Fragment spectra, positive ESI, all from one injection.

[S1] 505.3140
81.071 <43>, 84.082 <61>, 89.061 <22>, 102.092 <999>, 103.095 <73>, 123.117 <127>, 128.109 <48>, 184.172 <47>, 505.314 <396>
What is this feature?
By mass alone: 123.117 C9H15+, 102.092 C5H12NO+. Retention 2.7 min.

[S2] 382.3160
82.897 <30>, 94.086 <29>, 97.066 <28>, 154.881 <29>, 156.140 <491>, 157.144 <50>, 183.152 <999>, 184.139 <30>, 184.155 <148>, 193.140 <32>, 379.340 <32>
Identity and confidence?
Tentative composition C20H40N5O2+. This ion alone may not settle the call. Some main peaks are unassigned, so the spectrum may be mixed. Retention 3.0 min.

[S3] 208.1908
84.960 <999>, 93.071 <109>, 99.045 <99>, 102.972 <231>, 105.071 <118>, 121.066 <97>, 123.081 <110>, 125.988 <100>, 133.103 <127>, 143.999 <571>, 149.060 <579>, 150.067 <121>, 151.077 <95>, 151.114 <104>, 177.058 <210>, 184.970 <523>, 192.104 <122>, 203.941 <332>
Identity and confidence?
Tentative composition C10H26NO3+. This spectrum alone may not be enough to confirm it. Some main peaks are unassigned, so the spectrum may be mixed. Retention 2.6 min.

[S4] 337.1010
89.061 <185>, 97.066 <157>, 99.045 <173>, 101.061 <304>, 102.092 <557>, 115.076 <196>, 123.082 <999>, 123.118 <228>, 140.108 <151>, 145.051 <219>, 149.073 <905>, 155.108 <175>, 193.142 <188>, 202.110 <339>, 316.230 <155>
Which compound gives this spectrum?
By mass alone: 155.108 C9H15O2+, 140.108 C8H14NO+, 123.118 C9H15+, 115.076 C6H11O2+, 102.092 C5H12NO+, 101.061 C5H9O2+, 97.066 C6H9O+, 89.061 C4H9O2+. Often a marker: 89.061 (polyethylene glycol unit); isomers are possible. Retention 2.6 min.

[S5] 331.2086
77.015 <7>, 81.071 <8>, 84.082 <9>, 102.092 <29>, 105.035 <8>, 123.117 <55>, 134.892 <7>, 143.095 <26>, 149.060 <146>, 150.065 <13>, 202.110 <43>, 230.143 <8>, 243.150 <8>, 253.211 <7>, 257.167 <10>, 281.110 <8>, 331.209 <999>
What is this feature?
Tentative composition C15H32NaO6+. This ion alone may not settle the call. Retention 2.9 min.

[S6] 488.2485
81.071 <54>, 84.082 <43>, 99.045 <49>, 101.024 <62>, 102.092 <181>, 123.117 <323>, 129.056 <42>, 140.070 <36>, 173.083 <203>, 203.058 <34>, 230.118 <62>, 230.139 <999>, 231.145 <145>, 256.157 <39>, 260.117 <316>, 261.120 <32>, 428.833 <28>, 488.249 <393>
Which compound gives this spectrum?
By mass alone: 123.117 C9H15+, 102.092 C5H12NO+, 101.024 C4H5O3+. Retention 2.7 min.

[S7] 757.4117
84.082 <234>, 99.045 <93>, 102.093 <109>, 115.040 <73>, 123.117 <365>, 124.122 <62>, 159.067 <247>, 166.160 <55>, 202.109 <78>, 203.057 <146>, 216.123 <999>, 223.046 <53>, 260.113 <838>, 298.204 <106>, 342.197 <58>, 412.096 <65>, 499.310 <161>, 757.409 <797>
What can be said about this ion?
By mass alone: 166.160 C11H20N+, 123.117 C9H15+, 115.040 C5H7O3+. Retention 2.5 min.

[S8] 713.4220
81.071 <77>, 84.081 <245> "C5H10N+", 99.045 <25>, 102.092 <102> "C5H12NO+", 115.040 <28>, 123.117 <215> "C9H15+", 159.065 <238> "C7H11O4+", 166.161 <32>, 202.107 <137> "C9H16NO4+", 216.123 <999> "C10H18NO4+", 217.127 <118>, 230.140 <56> "C11H20NO4+", 298.201 <225>, 299.208 <20>, 499.302 <98> "C25H43N2O8+", 713.420 <457> "precursor"
Identity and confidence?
Tentative composition C36H61N2O12+. Retention 2.7 min.

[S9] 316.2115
81.071 <70> "C6H9+", 83.050 <50> "C5H7O+", 102.092 <999> "C5H12NO+", 105.035 <55> "C7H5O+", 107.087 <124> "C8H11+", 111.046 <52>, 115.041 <48>, 123.117 <318> "C9H15+", 128.109 <56>, 129.056 <71> "C6H9O3+", 135.081 <304> "C9H11O+", 140.108 <46> "C8H14NO+", 149.062 <175>, 150.065 <147>, 159.067 <59>, 165.077 <78> "C6H13O5+", 176.094 <275>, 316.212 <642> "precursor"
Which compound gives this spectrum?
[M+H]+ of C16H29NO5; best candidate, uncertain: COC(=O)CCC(=O)OCCN1C(C)(C)CC(O)CC1(C)C. Retention 2.7 min.
Structure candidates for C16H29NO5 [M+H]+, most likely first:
COC(=O)CCC(=O)OCCN1C(C)(C)CC(O)CC1(C)C (56%)
C=C(CC(=O)OC)OOCCN1C(C)(C)CC(O)CC1(C)C (5%)
none of these (39%)

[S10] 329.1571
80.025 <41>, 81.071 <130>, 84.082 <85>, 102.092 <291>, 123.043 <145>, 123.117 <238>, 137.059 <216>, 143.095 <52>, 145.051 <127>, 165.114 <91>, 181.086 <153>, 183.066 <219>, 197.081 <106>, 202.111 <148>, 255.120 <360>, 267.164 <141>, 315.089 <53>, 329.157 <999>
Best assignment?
Formula candidates: C12H21N6O5+ (score 0.10, explains 69%). By mass alone: 165.114 C8H13N4+, 145.051 C7H5N4+, 123.117 C9H15+, 102.092 C5H12NO+, 84.082 C5H10N+, 80.025 C3H2N3+. Often a marker: 84.082 (lysine or pipecolate immonium); isomers are possible. Retention 2.8 min.

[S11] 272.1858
81.071 <319> "C6H9+", 84.082 <84>, 84.961 <27>, 90.056 <32>, 95.087 <56> "C7H11+", 115.041 <240>, 121.103 <23>, 123.117 <999> "C9H15+", 124.122 <89>, 133.051 <69>, 140.145 <20>, 232.931 <23>, 250.940 <24>, 272.185 <124> "precursor"
What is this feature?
The ion is C14H26NO4+. Class: Carboxylic acids and derivatives. This scan alone may not settle the call. Retention 2.7 min.

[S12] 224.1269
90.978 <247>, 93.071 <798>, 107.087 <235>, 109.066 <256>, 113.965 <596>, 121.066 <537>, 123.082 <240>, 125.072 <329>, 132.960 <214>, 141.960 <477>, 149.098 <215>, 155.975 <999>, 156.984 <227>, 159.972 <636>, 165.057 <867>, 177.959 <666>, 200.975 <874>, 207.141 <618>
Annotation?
Not annotated. Retention 2.6 min.

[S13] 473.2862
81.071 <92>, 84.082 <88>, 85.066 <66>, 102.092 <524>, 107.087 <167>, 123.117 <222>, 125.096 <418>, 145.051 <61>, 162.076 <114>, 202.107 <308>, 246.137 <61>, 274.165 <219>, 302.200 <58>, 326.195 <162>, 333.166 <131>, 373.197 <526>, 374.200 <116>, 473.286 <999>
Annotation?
Formula candidates: C23H41N2O8+ (score 0.29, explains 70%). By mass alone: 123.117 C9H15+, 102.092 C5H12NO+. Retention 2.9 min.

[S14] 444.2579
81.071 <100>, 84.082 <125> "C5H10N+", 99.046 <76>, 101.025 <96>, 102.092 <137> "C5H12NO+", 115.040 <97>, 123.117 <432> "C9H15+", 124.121 <29>, 129.056 <108>, 159.065 <196> "C7H11O4+", 173.081 <227> "C8H13O4+", 202.110 <30>, 216.123 <861> "C10H18NO4+", 217.130 <86>, 230.118 <48> "C14H16NO2+", 230.139 <999> "C11H20NO4+", 231.145 <96>, 444.259 <627> "precursor"
What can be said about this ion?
Tentative composition C22H38NO8+. Retention 3.0 min.
Structure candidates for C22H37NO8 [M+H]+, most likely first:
CCOC(=O)CCC(=O)OCCN1C(C)(C)CC(OC(=O)CCC(=O)OC)CC1(C)C (in silico) (12%)
none of these (88%)

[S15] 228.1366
95.086 <78> "C7H11+", 97.102 <104> "C7H13+", 98.986 <678>, 99.045 <80>, 107.087 <114> "C8H11+", 109.102 <214> "C8H13+", 125.097 <96> "C8H13O+", 127.016 <609> "C2H8O4P+", 128.952 <88>, 139.112 <97>, 155.049 <581>, 163.942 <105>, 181.952 <237>, 183.078 <999> "C6H16O4P+ (loss of C2H7N)", 184.084 <95>, 189.114 <107>, 191.143 <124>, 200.921 <87>
What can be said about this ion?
Tentative composition C8H23NO4P+. This spectrum alone may not be enough to confirm it. Retention 2.8 min.
Structure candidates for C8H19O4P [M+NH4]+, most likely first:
butyl diethyl phosphate, CCCCOP(=O)(OCC)OCC (29%)
none of these (71%)

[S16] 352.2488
84.081 <31> "C5H10N+", 97.066 <12>, 102.092 <32> "C5H12NO+", 113.061 <20>, 123.118 <12>, 151.076 <28> "C9H11O2+", 195.101 <161> "C11H15O3+", 196.105 <26>, 212.128 <156> "C11H18NO3+", 213.135 <17>, 230.140 <21> "C11H20NO4+", 252.159 <388> "C14H22NO3+", 253.163 <64>, 278.180 <15>, 352.248 <999> "precursor"
Identity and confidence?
Tentative composition C20H34NO4+. Retention 2.8 min.

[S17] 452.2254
81.071 <29>, 84.081 <595> "C5H10N+", 85.085 <30>, 110.098 <40>, 115.041 <40>, 123.117 <233> "C9H15+", 124.122 <32>, 140.070 <37>, 166.159 <361> "C11H20N+", 167.163 <49>, 298.156 <27>, 298.169 <46>, 298.201 <999>, 299.205 <249>, 452.225 <287> "precursor"
Best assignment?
[M+Na]+ of C21H35NO8; best candidate, uncertain: COC(=O)CCC(=O)OCCN1C(C)(C)CC(OC(=O)CCC(=O)OC)CC1(C)C. Retention 2.6 min.
Structure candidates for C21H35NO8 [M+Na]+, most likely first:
COC(=O)CCC(=O)OCCN1C(C)(C)CC(OC(=O)CCC(=O)OC)CC1(C)C (52%)
none of these (48%)

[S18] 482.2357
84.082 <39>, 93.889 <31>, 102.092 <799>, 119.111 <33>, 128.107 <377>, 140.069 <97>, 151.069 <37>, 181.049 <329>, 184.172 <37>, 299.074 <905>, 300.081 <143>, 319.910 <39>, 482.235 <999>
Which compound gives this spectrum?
Formula candidates: C22H37NNaO9+ (score 0.36, explains 81%). By mass alone: 102.092 C5H12NO+. Retention 2.6 min.

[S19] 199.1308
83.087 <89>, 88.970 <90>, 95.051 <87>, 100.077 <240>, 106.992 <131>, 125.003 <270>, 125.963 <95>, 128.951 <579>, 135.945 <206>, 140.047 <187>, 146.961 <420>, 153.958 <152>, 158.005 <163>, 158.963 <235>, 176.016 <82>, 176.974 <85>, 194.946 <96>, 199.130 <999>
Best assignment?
Not annotated. Retention 2.9 min.

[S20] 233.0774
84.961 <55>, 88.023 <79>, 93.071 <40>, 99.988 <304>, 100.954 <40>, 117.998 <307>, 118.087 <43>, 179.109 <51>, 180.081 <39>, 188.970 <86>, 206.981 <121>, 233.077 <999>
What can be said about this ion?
By mass alone: 118.087 C5H12NO2+, 93.071 C7H9+. Retention 2.8 min.

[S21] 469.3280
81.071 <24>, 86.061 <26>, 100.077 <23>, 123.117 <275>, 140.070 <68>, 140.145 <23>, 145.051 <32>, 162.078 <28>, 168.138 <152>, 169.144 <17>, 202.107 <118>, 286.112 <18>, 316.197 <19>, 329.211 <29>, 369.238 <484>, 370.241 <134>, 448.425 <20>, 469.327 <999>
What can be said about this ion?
Formula candidates: C25H45N2O6+ (score 0.26, explains 56%). By mass alone: 123.117 C9H15+. Retention 2.8 min.

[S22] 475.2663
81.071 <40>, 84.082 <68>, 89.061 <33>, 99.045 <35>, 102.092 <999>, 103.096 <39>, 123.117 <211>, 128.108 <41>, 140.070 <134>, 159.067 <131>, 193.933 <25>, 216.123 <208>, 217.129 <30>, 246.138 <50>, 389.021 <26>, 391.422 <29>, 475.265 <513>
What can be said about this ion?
By mass alone: 123.117 C9H15+, 102.092 C5H12NO+, 84.082 C5H10N+. Retention 2.8 min.

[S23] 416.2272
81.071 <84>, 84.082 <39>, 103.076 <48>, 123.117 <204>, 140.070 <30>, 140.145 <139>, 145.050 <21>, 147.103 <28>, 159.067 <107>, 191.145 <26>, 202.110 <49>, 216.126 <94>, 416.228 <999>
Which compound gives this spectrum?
Tentative composition C20H34NO8+. This scan alone may not settle the call. Retention 2.7 min.

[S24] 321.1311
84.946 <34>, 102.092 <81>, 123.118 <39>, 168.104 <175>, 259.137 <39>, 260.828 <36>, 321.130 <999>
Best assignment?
The ion is C15H22NaO6+. This ion alone may not settle the call. Retention 2.8 min.

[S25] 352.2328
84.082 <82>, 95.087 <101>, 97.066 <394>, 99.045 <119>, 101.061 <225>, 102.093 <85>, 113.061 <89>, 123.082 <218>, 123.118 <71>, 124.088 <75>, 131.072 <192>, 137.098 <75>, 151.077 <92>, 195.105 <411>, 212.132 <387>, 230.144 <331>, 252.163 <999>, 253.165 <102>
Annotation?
The ion is C16H34NO7+. This scan alone may not settle the call. Some main peaks are unassigned, so the spectrum may be mixed. Retention 2.8 min.

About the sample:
Listed for the study as a whole: Homo sapiens, environmental samples
Acquired on: Orbitrap (Q-Exactive)
Preparation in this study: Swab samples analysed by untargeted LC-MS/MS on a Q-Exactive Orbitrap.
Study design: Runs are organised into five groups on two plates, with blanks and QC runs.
Material: swab
